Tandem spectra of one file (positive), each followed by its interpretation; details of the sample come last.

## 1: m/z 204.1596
97.0648 275 C6H9O+ loss of C4H13NO2, 109.0649 999 C7H9O+ loss of C3H13NO2, 113.0961 270 C7H13O+ loss of C3H9NO2, 125.0961 243 C8H13O+ loss of C2H9NO2, 127.0755 614 C7H11O2+ loss of C3H11NO, 139.0755 416, 141.0912 233 C8H13O2+ loss of C2H9NO, 151.0755 213, 155.1067 397 C9H15O2+ loss of CH7NO, 169.0860 298
Interpretation: Ion C10H22NO3+, likely [M+NH4]+ of C10H18O3; structure open. Confidence 0.78. It comes off at 44 s.

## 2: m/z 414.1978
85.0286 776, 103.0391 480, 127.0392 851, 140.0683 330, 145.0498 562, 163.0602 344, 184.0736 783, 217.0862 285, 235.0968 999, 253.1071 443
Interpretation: Fragments with one fitting formula: 103.0391 C4H7O3+, 85.0286 C4H5O2+. It comes off at 93 s.

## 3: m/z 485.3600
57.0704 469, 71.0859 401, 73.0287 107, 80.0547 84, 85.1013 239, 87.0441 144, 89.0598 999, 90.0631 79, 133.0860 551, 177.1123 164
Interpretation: Ranked ion formulas (unconfirmed): C26H49N2O6+ (78% of fragment height). Fragments with one fitting formula: 89.0598 C4H9O2+, 87.0441 C4H7O2+, 85.1013 C6H13+, 73.0287 C3H5O2+, 71.0859 C5H11+, 57.0704 C4H9+. It comes off at 269 s.

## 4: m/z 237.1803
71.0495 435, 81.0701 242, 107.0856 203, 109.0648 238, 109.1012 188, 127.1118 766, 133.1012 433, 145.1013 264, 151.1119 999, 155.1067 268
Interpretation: Ranked ion formulas (unconfirmed): C10H25N2O4+ (85% of fragment height). It comes off at 203 s.

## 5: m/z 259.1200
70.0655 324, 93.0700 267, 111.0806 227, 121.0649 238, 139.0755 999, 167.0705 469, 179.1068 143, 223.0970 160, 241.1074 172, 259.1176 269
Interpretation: Fragments with one fitting formula: 93.0700 C7H9+, 70.0655 C4H8N+. It comes off at 95 s.

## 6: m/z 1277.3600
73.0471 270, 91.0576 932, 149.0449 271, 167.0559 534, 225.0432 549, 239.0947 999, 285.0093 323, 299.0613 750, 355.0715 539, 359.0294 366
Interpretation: Reads as siloxane background ion. Confidence 0.95. It comes off at 358 s.

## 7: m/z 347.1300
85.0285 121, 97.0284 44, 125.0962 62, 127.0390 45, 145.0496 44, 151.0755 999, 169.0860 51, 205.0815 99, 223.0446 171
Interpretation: Ranked ion formulas (unconfirmed): C13H24NaO9+ (87% of fragment height). Fragments with one fitting formula: 85.0285 C4H5O2+. It comes off at 55 s.

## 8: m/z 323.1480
57.0704 71 C4H9+, 59.0497 45 C3H7O+, 81.0701 56 C6H9+, 83.0855 45 C6H11+, 85.0286 53 C4H5O2+, 87.0441 194 C4H7O2+, 95.0855 47 C7H11+, 251.1254 72 C12H20NaO4+ loss of C3H4O2, 287.2363 74, 323.1461 999 C15H24NaO6+ precursor
Interpretation: Ion formula probably C15H24NaO6+. This scan alone may not settle the call. Confidence 0.74. It comes off at 327 s.

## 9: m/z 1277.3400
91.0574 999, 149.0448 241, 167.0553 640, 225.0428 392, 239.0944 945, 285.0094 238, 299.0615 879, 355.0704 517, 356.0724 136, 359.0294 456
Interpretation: Reads as siloxane background ion. Confidence 0.95. It comes off at 401 s.

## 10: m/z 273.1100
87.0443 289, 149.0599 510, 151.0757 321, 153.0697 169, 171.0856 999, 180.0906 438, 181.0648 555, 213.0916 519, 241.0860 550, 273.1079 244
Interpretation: Fragments with one fitting formula: 87.0443 C4H7O2+. It comes off at 53 s.

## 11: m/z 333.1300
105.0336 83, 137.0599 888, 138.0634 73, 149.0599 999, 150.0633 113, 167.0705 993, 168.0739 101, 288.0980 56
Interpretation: The ion at 167.0705 would be the monomer if this is a proton-bound dimer. Ranked ion formulas (unconfirmed): C13H21N2O8+ (87% of fragment height). It comes off at 66 s.

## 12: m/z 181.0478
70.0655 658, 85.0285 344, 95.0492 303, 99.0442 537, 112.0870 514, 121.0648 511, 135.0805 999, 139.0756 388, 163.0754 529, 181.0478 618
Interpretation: Fragments with one fitting formula: 85.0285 C4H5O2+. It comes off at 37 s.

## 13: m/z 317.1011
87.0442 764 C4H7O2+, 105.0337 92 C7H5O+, 123.0441 335 C7H7O2+ loss of C10H10O4, 147.0442 127 C9H7O2+ loss of C8H10O4, 149.0598 358 C9H9O2+ loss of C8H8O4, 150.0633 302, 165.0547 999 C9H9O3+ loss of C8H8O3, 166.0581 131, 175.0966 145, 317.0999 147 C17H17O6+ precursor
Interpretation: Ion C17H17O6+, likely [M+H]+ of C17H16O6; structure open. Confidence 0.83. It comes off at 67 s.

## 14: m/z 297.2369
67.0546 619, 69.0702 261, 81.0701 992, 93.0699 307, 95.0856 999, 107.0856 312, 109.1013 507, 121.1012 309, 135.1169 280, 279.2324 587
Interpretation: Fragments with one fitting formula: 135.1169 C10H15+, 121.1012 C9H13+, 109.1013 C8H13+, 107.0856 C8H11+, 95.0856 C7H11+, 93.0699 C7H9+, 81.0701 C6H9+, 69.0702 C5H9+, 67.0546 C5H7+. It comes off at 203 s.

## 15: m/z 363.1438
95.0493 82 C6H7O+, 99.0442 62 C5H7O2+, 120.0577 137 C8H8O+•, 123.0445 69 C7H7O2+, 125.0599 58 C7H9O2+, 151.0389 82 C8H7O3+, 167.0706 999 C9H11O3+ loss of C10H12O4, 168.0739 90, 305.1567 714, 306.1613 85
Interpretation: Ion C19H23O7+, likely [M+H]+ of C19H22O7; structure open. This scan alone may not settle the call. Confidence 0.89. It comes off at 100 s.

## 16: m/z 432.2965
81.0701 679 C6H9+, 93.0700 567 C7H9+, 95.0856 800 C7H11+, 107.0856 525 C8H11+, 109.1013 634 C8H13+, 119.0856 942 C9H11+, 125.0962 575 C8H13O+, 145.0649 614 C10H9O+, 149.0600 908 C9H9O2+, 163.0755 999 C10H11O2+
Interpretation: Ion C22H42NO7+, likely [M+NH4]+ of C22H38O7; structure open. Confidence 0.83. It comes off at 225 s.

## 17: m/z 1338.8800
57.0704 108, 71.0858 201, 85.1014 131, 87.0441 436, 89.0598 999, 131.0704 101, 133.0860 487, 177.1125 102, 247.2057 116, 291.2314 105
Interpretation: Fragments with one fitting formula: 89.0598 C4H9O2+, 87.0441 C4H7O2+, 85.1014 C6H13+, 71.0858 C5H11+, 57.0704 C4H9+. It comes off at 259 s.

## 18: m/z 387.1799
87.0442 693 C4H7O2+, 89.0598 511, 99.0442 273 C5H7O2+, 133.0861 276, 151.0756 265 C9H11O2+, 163.0756 516 C10H11O2+, 167.0705 999 C9H11O3+, 181.0861 285 C10H13O3+, 193.0861 622 C11H13O3+ loss of C11H14O3, 209.1173 347 C12H17O3+ loss of C10H10O3
Interpretation: Ion C22H27O6+, likely [M+H]+ of C22H26O6; structure open. Confidence 0.77. It comes off at 130 s.

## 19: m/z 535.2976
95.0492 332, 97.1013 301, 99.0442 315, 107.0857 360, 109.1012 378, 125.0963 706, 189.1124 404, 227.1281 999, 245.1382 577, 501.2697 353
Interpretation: Fragments with one fitting formula: 109.1012 C8H13+, 107.0857 C8H11+, 97.1013 C7H13+. It comes off at 176 s.

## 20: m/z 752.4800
57.0704 157 C4H9+, 71.0858 276 C5H11+, 73.0287 173 C3H5O2+, 85.1014 134 C6H13+, 87.0442 657 C4H7O2+, 89.0598 999 C4H9O2+, 133.0861 489 C6H13O3+, 177.1125 189 C8H17O4+, 343.2210 155, 365.1365 120
Interpretation: [M+NH4]+ of C34H70O14S; a weak lead is CCCCCCCCCCCCCCOCCOCCOCCOCCOCCOCCOCCOCCOCCOCCOS(=O)(=O)O or something close to it. Confidence 0.59. It comes off at 252 s.
Chance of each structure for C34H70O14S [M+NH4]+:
  0.59 CCCCCCCCCCCCCCOCCOCCOCCOCCOCCOCCOCCOCCOCCOCCOS(=O)(=O)O
  0.41 not listed

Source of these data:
Sample origin: Homo sapiens
Instrument: Q Exactive
This injection: material: oral cavity swab; time: day 7; extract: ethanol-water (9:1); method: C18 reverse phase, positive ESI, Q Exactive
Keywords: SEED, untargeted metabolomics, fecal
